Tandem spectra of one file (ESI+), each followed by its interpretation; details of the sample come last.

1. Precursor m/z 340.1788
<15%: [70.0654 [C4H8N+],72.0809 [C4H10N+],81.0699 [C6H9+],86.0965 [C5H12N+],119.0853 [C9H11+],120.0807 [C8H10N+],133.1007 [C10H13+],140.0373 [C3H10NO3S+],278.1418 [C12H24NO4S+]]
15-50%: [95.0855 [C7H11+],161.1322 [C12H17+],179.1428 [C12H19O+],304.1571 [C14H26NO4S+]]
>50%: [126.0219 [C2H8NO3S+]]
Likely formula C14H29NO6S ([M+H]+, ion C14H30NO6S+). Likely class: Fatty Acyls. Observed at 112 s.

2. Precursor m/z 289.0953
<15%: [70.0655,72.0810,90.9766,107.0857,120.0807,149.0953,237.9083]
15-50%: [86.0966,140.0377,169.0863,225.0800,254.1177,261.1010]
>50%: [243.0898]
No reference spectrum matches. Candidate ion formulas, none certain: C10H17N4O4S+ (score 0.23, explains 79%). Losses from the precursor: CO to 261.1010, CH2O2 to 243.0898, CH2O2 + H2O to 225.0800. By mass alone: 169.0863 C9H13O3+, 120.0807 C8H10N+, 107.0857 C8H11+, 86.0966 C5H12N+, 72.0810 C4H10N+, 70.0655 C4H8N+. Commonly read as 86.0966 (leucine or isoleucine immonium), though other structures fit. Observed at 110 s.

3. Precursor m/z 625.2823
<15%: [70.0653 [C4H8N+],87.0554 [C3H7N2O+],130.0498 [C5H8NO3+],228.1335 [C10H18N3O3+],234.1079 [C8H16N3O5+],329.1815,392.1806 [C19H26N3O6+]]
15-50%: [72.0811 [C4H10N+],136.0757 [C8H10NO+],216.0977 [C8H14N3O4+],217.0818 [C8H13N2O5+],279.0971 [C13H15N2O5+]]
>50%: [86.0965 [C5H12N+],251.1023 [C12H15N2O4+]]
Likely formula C27H40N6O11 ([M+H]+, ion C27H41N6O11+). Observed at 105 s.
Candidates for C27H40N6O11 [M+H]+, with the chance of each: CC(C)CC(NC(=O)C(Cc1ccc(O)cc1)NC(=O)C(CC(=O)O)NC(=O)C(N)CCC(N)=O)C(=O)NC(CO)C(=O)O (0.14); CC(C)CC(N)C(=O)NC(CC(=O)O)C(=O)NC(Cc1ccc(O)cc1)C(=O)NC(CO)C(=O)NC(CCC(N)=O)C(=O)O (0.06); CCC(C)C(NC(=O)C(Cc1ccc(O)cc1)NC(=O)C(N)CC(=O)O)C(=O)NC(CO)C(=O)NC(CCC(N)=O)C(=O)O (in silico) (0.03); not listed (0.77)

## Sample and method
Source given for the study: environmental samples
MS platform: Q Exactive
Study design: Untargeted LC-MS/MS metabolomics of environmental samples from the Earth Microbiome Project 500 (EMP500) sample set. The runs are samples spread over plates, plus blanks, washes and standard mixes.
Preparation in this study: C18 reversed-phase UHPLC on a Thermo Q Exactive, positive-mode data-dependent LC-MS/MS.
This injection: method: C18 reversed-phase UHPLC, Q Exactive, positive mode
Study: EMP 500 Metabolomics
Keywords: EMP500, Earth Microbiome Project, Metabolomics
